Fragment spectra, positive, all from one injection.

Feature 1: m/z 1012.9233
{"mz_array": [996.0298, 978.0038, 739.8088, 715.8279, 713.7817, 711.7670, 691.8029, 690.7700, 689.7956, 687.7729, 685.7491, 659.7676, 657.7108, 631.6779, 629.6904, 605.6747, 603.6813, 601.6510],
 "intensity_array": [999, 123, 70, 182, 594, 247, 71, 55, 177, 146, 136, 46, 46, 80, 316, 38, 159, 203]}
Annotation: Tentative composition C65H122NO6+. A better scan would help confirm this. Elutes at 73.2 min.

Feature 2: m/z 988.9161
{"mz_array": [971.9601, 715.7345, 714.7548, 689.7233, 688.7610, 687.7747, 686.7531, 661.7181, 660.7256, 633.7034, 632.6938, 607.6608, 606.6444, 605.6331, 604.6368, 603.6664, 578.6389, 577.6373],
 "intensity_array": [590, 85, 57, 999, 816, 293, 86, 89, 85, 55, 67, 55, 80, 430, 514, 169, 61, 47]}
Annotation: Tentative composition C63H120NO6+. The selected precursor is its M+2 isotope peak. Elutes at 73.1 min.

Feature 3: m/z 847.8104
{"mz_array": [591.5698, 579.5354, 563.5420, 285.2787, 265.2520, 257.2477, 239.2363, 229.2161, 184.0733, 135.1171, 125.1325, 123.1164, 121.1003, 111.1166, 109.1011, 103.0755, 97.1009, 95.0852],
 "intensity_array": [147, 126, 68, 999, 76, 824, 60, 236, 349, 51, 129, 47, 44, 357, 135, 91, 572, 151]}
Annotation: Small ions: 135.1171 C10H15+, 125.1325 C9H17+, 111.1166 C8H15+, 109.1011 C8H13+, 103.0755 C5H11O2+, 97.1009 C7H13+, 95.0852 C7H11+. No confident formula. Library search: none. Elutes at 73.0 min.

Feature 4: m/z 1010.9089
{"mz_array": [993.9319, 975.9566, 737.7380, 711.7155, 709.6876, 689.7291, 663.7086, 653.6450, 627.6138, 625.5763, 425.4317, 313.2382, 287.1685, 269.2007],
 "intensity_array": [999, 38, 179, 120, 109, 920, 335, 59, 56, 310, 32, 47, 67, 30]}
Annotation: Tentative composition C65H120NO6+. A better scan would help confirm this. Elutes at 73.2 min.

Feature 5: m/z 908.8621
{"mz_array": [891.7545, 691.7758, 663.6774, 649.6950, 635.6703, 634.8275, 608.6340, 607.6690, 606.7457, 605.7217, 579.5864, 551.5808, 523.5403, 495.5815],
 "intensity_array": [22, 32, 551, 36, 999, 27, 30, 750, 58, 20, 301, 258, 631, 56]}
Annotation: Tentative composition C57H114NO6+. Elutes at 73.3 min.

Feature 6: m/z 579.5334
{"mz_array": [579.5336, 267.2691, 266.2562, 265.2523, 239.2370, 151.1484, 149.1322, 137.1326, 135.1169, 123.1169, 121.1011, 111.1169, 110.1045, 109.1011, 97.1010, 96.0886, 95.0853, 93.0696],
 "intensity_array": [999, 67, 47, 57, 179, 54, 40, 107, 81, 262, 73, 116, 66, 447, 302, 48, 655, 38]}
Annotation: Tentative composition C37H71O4+. Elutes at 73.0 min.
Peak assignments: m/z 93.0696 C7H9+; m/z 95.0853 C7H11+; m/z 97.1010 C7H13+; m/z 109.1011 C8H13+; m/z 111.1169 C8H15+; m/z 121.1011 C9H13+; m/z 123.1169 C9H15+; m/z 135.1169 C10H15+; m/z 137.1326 C10H17+; m/z 149.1322 C11H17+; m/z 151.1484 C11H19+; m/z 239.2370 C16H31O+; m/z 265.2523 C18H33O+; m/z 267.2691 C18H35O+; m/z 579.5336 C37H71O4+ precursor

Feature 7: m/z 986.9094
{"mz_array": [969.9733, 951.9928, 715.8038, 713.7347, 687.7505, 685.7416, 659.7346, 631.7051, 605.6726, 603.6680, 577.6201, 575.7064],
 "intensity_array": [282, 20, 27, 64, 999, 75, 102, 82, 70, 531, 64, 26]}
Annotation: Tentative composition C63H120NO6+. A better scan would help confirm this. Elutes at 73.1 min.

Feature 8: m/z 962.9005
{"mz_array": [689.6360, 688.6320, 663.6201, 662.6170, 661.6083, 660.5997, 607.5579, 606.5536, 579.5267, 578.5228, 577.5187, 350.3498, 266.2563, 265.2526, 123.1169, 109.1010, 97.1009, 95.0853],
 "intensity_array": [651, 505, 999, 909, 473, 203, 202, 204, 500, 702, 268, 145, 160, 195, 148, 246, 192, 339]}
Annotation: Tentative composition C61H118NO6+. The selected precursor is its M+2 isotope peak. Elutes at 73.1 min.

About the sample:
Species: Homo sapiens
Mass spectrometer: LTQ Orbitrap Velos
Sample: time: 0 hours; material: Calu-3 2B4 cells; method: lipidomics, positive mode; treatment: MERS-CoV expressing RFP infection
Dataset: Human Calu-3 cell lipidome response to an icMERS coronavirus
